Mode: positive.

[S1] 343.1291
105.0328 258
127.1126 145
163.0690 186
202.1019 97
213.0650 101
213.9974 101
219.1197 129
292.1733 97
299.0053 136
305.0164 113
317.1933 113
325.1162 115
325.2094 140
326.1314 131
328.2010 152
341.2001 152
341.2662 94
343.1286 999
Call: Losses from the precursor: H2O to 325.1162. By mass alone: 127.1126 C8H15O+. No confident formula. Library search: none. Retention time: 2.6 min.

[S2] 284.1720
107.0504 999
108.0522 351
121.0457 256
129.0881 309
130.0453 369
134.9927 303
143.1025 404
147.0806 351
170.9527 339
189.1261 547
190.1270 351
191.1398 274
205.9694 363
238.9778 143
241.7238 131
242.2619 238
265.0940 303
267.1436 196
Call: Ion formula probably C19H23O2+. The selected precursor is its M+1 isotope peak. Retention time: 3.7 min.

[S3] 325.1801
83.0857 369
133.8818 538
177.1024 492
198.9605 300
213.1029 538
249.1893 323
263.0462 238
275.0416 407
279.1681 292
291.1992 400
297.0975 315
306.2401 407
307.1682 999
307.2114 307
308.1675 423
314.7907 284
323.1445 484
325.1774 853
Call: Losses from the precursor: H2O to 307.1682. By mass alone: 83.0857 C6H11+. No confident formula. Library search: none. Retention time: 4.6 min.

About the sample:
Organism or sample type: Homo sapiens
Instrument: maXis
Material: skin swab, Armpit
Treatment: personal products resumed
Clinical group: healthy
Method: C18 positive ESI, maXis Q-TOF
Time: week 8
Dataset: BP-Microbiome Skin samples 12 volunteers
